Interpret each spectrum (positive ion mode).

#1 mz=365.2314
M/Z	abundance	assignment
95.0490	4465	C6H7O+
105.0698	2979	C8H9+
109.1011	10000	C8H13+
119.0854	4087	C9H11+
123.0439	5405	C7H7O2+
141.0544	6401	C7H9O3+
145.1010	3047	C11H13+
147.1166	4780	C11H15+
187.1479	2986	C14H19+
189.1635	4985	C14H21+
221.1168	3669	C13H17O3+
293.1893	3130	C21H25O+
311.2000	4587	C21H27O2+
329.2104	9600	C21H29O3+
Call: Likely formula C21H32O5 ([M+H]+, ion C21H33O5+). Eluted at 4.7 min.

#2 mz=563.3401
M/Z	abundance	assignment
86.0963	748	C5H12N+
212.1279	816	C11H18NO3+
251.1362	1249	C11H20N2NaO3+
252.1201	1974	C11H19NNaO4+
351.1882	726	C16H28N2NaO5+
362.2042	1259	C17H29N3NaO4+
365.2038	10000
366.2070	869
416.2874	1479	C22H39N3NaO3+
460.2774	9878	C23H39N3NaO5+
461.2806	1309
474.2930	672	C24H41N3NaO5+
478.2878	3076	C23H41N3NaO6+
563.3405	6377	C27H48N4NaO7+ (precursor)
Call: Likely formula C27H48N4O7 ([M+Na]+, ion C27H48N4NaO7+). Eluted at 4.6 min.

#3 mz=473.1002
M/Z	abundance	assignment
70.0651	2720	C4H8N+
114.0548	1538	C5H8NO2+
289.0701	7402
312.0320	1230	C16H10NO4S+
314.0475	5684	C16H12NO4S+
358.0373	8765	C17H12NO6S+
363.0381	3171
376.0477	8594	C17H14NO7S+
409.0844	10000	C21H17N2O5S+
410.0876	1703
427.0948	6802	C21H19N2O6S+
428.0981	1243
455.0896	4656	C22H19N2O7S+
473.1001	8306	C22H21N2O8S+ (precursor)
Call: Likely formula C22H20N2O8S ([M+H]+, ion C22H21N2O8S+). Eluted at 4.8 min.

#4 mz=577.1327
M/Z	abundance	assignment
151.0388	2380	C8H7O3+
221.0442	1729	C11H9O5+
243.0648	6299	C14H11O4+
257.0804	2150	C15H13O4+
271.0596	3069	C15H11O5+
272.0674	6260	C15H12O5+•
281.0804	3206	C17H13O4+
309.0751	5210	C18H13O5+
469.1281	1848	C28H21O7+
497.1223	3281	C29H21O8+
515.1335	3621	C29H23O9+
541.1138	1481	C30H21O10+
559.1253	10000
560.1259	2664
Call: Composition C30H25O12+; not identified further. Eluted at 4.7 min.

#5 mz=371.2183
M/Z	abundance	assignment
101.0596	251	C5H9O2+
111.0439	266	C6H7O2+
129.0544	400	C6H9O3+
147.0649	456	C6H11O4+
163.0363	1982	C7H8NaO3+
167.1064	562	C10H15O2+
231.1716	1445	C14H24NaO+
288.0863	204
309.0955	196
312.0498	201
336.0864	269
354.0591	192
354.0964	201
371.2184	10000	C21H32NaO4+ (precursor)
Call: Likely formula C21H32O4 ([M+Na]+, ion C21H32NaO4+). Eluted at 4.8 min.

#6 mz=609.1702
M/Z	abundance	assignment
58.0653	980	C3H8N+
114.0548	1311	C5H8NO2+
195.0284	1058	C9H7O5+
208.0965	1244	C11H14NO3+
217.0492	1169	C12H9O4+
231.0648	2476	C13H11O4+
272.0913	7578	C15H14NO4+
298.0703	10000	C16H12NO5+
314.0473	984
467.2852	2036
486.1167	873	C27H20NO8+
510.1172	1116	C29H20NO8+
528.1280	1250	C29H22NO9+
574.1336	2020	C30H24NO11+
Call: Ion formula probably C30H29N2O12+. This ion alone may not settle the call. Eluted at 4.8 min.

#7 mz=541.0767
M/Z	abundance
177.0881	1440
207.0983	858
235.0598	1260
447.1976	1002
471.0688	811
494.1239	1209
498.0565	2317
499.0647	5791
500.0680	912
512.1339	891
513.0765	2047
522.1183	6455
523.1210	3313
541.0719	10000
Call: Formula: undetermined. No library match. Eluted at 4.7 min.

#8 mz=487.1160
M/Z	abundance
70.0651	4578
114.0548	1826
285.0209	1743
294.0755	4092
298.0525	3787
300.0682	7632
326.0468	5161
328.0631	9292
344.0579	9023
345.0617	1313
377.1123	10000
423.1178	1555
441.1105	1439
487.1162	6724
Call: Probably not a sample metabolite as such: iron adduct ion, FeC16H33NO10S+. Eluted at 4.8 min.

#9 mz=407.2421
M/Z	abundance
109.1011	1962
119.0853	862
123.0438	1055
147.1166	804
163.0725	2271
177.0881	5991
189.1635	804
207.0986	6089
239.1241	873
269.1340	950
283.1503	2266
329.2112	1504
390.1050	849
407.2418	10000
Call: Composition C23H35O6+; not identified further. A better scan would help confirm this. Some main peaks are unassigned, so the spectrum may be mixed. Eluted at 4.7 min.

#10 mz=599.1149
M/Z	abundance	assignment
265.0468	1186	C14H10NaO4+
293.0415	2417	C15H10NaO5+
294.0492	3562	C15H11NaO5+•
295.0540	337
581.1042	6782	C30H22NaO11+
582.1074	1135
599.1145	10000	C30H24NaO12+ (precursor)
Call: Likely formula C30H24O12 ([M+Na]+, ion C30H24NaO12+). Eluted at 4.7 min.

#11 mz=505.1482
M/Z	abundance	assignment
191.0698	4028	C11H11O3+
203.0698	6689	C12H11O3+
204.0732	408
217.0853	364
229.0853	268
235.0960	6982	C13H15O4+
236.0993	427
247.0959	10000	C14H15O4+
248.0993	686
259.0595	445	C14H11O5+
271.0594	8794	C15H11O5+
272.0629	685
461.1221	1053	C26H21O8+
505.1488	6782	C28H25O9+ (precursor)
Call: Ion formula probably C28H25O9+. Eluted at 4.8 min.

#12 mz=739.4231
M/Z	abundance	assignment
71.0491	3906	C4H7O+
85.0283	10000	C4H5O2+
85.0647	891	C5H9O+
109.1010	1017	C8H13+
111.0439	764	C6H7O2+
113.0595	797	C6H9O2+
129.0544	4402	C6H9O3+
147.0649	1729	C6H11O4+
147.1165	980	C11H15+
157.1009	1854	C12H13+
253.1946	6504	C19H25+
271.2051	2146	C19H27O+
579.3142	923	C31H47O10+
721.4133	1681	C39H61O12+
Call: [M+H]+ of C39H62O13; a weak lead is CC1OC(OC2C(OC3CCC4(C)C(=CCC5C4CCC4(C)C5CC5OC6(CCC(CO)CO6)C(C)C54)C3)OC(CO)C(O)C2O)C(O)C(O)C1O or something close to it. Class: Steroids and steroid derivatives. Eluted at 4.7 min.

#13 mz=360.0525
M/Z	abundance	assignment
177.0880	403
181.0492	364
231.0343	260
314.0466	493
327.0191	220
342.0421	10000	C17H12NO5S+
343.0454	1119
360.0527	5146	C17H14NO6S+ (precursor)
Call: Likely formula C17H13NO6S ([M+H]+, ion C17H14NO6S+). Eluted at 4.8 min.

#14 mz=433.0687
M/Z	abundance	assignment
284.0370	781	C15H10NO3S+
312.0319	704	C16H10NO4S+
314.0476	1377	C16H12NO4S+
358.0374	5742	C17H12NO6S+
359.0403	760
369.0532	2878	C18H13N2O5S+
376.0478	3992	C17H14NO7S+
387.0639	1221	C18H15N2O6S+
392.0733	10000
393.0767	1351
415.0583	5049	C19H15N2O7S+
415.1736	1613
416.0616	698
433.0686	4087	C19H17N2O8S+ (precursor)
Call: Likely formula C19H16N2O8S ([M+H]+, ion C19H17N2O8S+). A better scan would help confirm this. Eluted at 4.6 min.

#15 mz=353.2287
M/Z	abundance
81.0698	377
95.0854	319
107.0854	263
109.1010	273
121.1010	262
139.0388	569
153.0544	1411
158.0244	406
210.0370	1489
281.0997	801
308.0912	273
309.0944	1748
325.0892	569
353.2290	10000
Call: Ion formula probably C18H34NaO5+. A better scan would help confirm this. Eluted at 4.7 min.

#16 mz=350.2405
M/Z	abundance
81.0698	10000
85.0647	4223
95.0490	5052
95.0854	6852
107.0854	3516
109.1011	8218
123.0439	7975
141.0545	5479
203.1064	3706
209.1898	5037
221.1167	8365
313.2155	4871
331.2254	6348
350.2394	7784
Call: Composition C21H33O4+; not identified further. The selected precursor is its M+1 isotope peak. Eluted at 4.7 min.

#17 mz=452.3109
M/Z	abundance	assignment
70.0651	2345	C4H8N+
74.0963	238
100.1119	10000	C6H14N+
101.1152	375
177.0880	251
184.1329	4131	C10H18NO2+
185.1363	247
212.1277	5522	C11H18NO3+
213.1310	381
275.0546	858
325.2115	326
349.0222	432
435.1900	440
452.3110	1342	C24H42N3O5+ (precursor)
Call: Likely formula C24H41N3O5 ([M+H]+, ion C24H42N3O5+). Class: Peptidomimetics. Eluted at 4.6 min.

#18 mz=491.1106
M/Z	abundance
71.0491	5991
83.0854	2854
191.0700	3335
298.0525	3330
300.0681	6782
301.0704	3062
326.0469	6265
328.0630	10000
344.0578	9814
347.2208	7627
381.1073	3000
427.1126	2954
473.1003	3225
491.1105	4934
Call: Probably not a sample metabolite as such: iron adduct ion, FeC15H33NO11S+. Eluted at 4.7 min.

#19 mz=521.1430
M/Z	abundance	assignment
191.0700	1013	C11H11O3+
203.0699	2437	C12H11O3+
235.0961	1268	C13H15O4+
247.0960	2854	C14H15O4+
257.0440	986	C14H9O5+
275.0547	314
287.0545	10000	C15H11O6+
288.0577	705
477.1167	615	C26H21O9+
521.1442	3879	C28H25O10+ (precursor)
Call: Ion formula probably C28H25O10+. Eluted at 4.7 min.

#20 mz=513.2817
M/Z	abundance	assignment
98.0963	130
164.1067	246
317.1353	223	C16H22NaO5+
329.1714	116
387.2133	3098	C21H32NaO5+
388.2169	384
443.2029	97
455.2388	103
460.1107	72
495.1187	80
513.2816	10000	C28H42NaO7+ (precursor)
Call: Likely formula C28H42O7 ([M+Na]+, ion C28H42NaO7+). Eluted at 4.7 min.

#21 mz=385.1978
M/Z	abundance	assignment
163.0363	1038	C7H8NaO3+
245.1508	3533	C14H22NaO2+
246.1543	338
282.0756	117
323.0898	141
340.9969	125
344.0586	129
367.0848	144
368.0775	74
385.1978	10000	C21H30NaO5+ (precursor)
Call: Ion formula probably C21H30NaO5+. A better scan would help confirm this. Eluted at 4.8 min.
Candidates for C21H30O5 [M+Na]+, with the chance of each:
18% 18-hydroxycorticosterone, CC12CCC(=O)C=C1CCC1C2C(O)CC2(CO)C(C(=O)CO)CCC12
82% other

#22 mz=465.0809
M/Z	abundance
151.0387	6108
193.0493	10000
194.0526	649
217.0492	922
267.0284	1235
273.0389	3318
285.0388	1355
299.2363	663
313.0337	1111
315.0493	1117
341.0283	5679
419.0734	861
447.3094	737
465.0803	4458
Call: Ranked ion formulas (unconfirmed): C24H17O10+, score 0.85; C16H21N2O12S+, score 0.14. If C24H17O10+: assigned ions: 341.0283 C17H9O8+, 315.0493 C16H11O7+, 313.0337 C16H9O7+, 285.0388 C15H9O6+, 273.0389 C14H9O6+, 217.0492 C12H9O4+, 193.0493 C10H9O4+, 151.0387 C8H7O3+. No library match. Eluted at 4.6 min.

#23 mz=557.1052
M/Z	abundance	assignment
203.0335	263
218.0569	240
246.0518	257
306.0755	1377
307.0589	10000	C18H11O5+
308.0623	1060
351.0478	205
540.0710	224
557.1118	416	C30H21O11+ (precursor)
Call: Ion formula probably C30H21O11+. Eluted at 4.8 min.

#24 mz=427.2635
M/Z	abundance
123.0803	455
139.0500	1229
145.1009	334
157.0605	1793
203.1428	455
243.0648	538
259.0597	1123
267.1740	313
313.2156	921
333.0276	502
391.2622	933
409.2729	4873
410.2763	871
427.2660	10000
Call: Fragments with one fitting formula: 157.0605 C6H9N2O3+, 145.1009 C11H13+, 139.0500 C6H7N2O2+, 123.0803 C8H11O+. Formula: undetermined. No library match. Eluted at 4.6 min.

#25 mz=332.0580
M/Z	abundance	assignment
60.0446	255
167.1064	1794
286.0528	487	C15H12NO3S+
299.0240	337
314.0475	10000	C16H12NO4S+
315.0505	977
332.0579	4580	C16H14NO5S+ (precursor)
Call: Ion formula probably C16H14NO5S+. Eluted at 4.8 min.
Candidates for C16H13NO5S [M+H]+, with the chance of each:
16% Altenusinoide B, COc1cc(O)c(C(=O)O)c(-c2cc(O)c3ncsc3c2C)c1
10% Altenusinoide A, COc1cc(O)c(C(=O)O)c(-c2c(C)cc(O)c3ncsc23)c1
74% other

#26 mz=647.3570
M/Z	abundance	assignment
163.0724	5366	C6H7N6+
165.0881	744	C6H9N6+
177.0880	9365	C7H9N6+
178.0920	793
195.0986	1548	C7H11N6O+
207.0985	10000	C8H11N6O+
208.1020	935
225.1090	2764	C8H13N6O2+
239.1247	1803	C9H15N6O2+
253.1404	1693	C10H17N6O2+
269.1351	848	C10H17N6O3+
283.1508	4912	C11H19N6O3+
301.1612	1284	C11H21N6O4+
521.2679	735	C19H37N8O9+
Call: Ion formula probably C24H47N12O9+. Eluted at 4.8 min.
Candidates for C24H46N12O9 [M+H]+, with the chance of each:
33% COCN(COC)c1nc(NCOCNc2nc(N(COC)COC)nc(N(COC)COC)n2)nc(N(COC)COC)n1
67% other

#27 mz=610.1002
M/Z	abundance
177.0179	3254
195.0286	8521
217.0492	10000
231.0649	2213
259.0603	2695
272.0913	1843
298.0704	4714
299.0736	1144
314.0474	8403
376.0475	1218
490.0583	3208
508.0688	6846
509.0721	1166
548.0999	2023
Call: Ranked ion formulas (unconfirmed): C29H24NO12S+, score 0.62. If C29H24NO12S+: peaks explained: 548.0999 C28H22NO9S+, 508.0688 C25H18NO9S+, 490.0583 C25H16NO8S+, 376.0475 C17H14NO7S+, 314.0474 C16H12NO4S+, 298.0704 C16H12NO5+, 272.0913 C15H14NO4+, 259.0603 C14H11O5+, 231.0649 C13H11O4+, 217.0492 C12H9O4+, 195.0286 C9H7O5+, 177.0179 C9H5O4+. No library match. Eluted at 4.8 min.

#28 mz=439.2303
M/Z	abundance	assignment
70.0651	516	C4H8N+
74.0963	435	C4H12N+
86.0963	1355	C5H12N+
100.1120	329	C6H14N+
184.1330	709	C10H18NO2+
191.0700	180	C11H11O3+
212.1279	988	C11H18NO3+
213.1310	169
306.1418	329	C13H21N3NaO4+
377.0331	135
403.2097	438
411.2359	236	C21H32N4NaO3+
422.1234	589
439.2304	10000	C22H32N4NaO4+ (precursor)
Call: Ion formula probably C22H32N4NaO4+. Eluted at 4.6 min.

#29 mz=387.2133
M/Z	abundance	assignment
163.0363	2299	C7H8NaO3+
164.0394	91
229.1559	3711	C14H22NaO+
230.1593	331
247.1665	638	C14H24NaO2+
273.0754	424
308.0912	338
324.0851	81
341.2069	83
352.0804	147
369.2028	922	C21H30NaO4+
370.0913	508
370.2056	125
387.2133	10000	C21H32NaO5+ (precursor)
Call: Likely formula C21H32O5 ([M+Na]+, ion C21H32NaO5+). A better scan would help confirm this. Eluted at 4.6 min.

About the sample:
Organism: Alternaria
Acquired on: Q Exactive
Time: 3 weeks
Method: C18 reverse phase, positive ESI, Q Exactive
Material: fungal culture extract
Extract: ethyl acetate
Data set: Chemical and Genetic Fungal Diversity
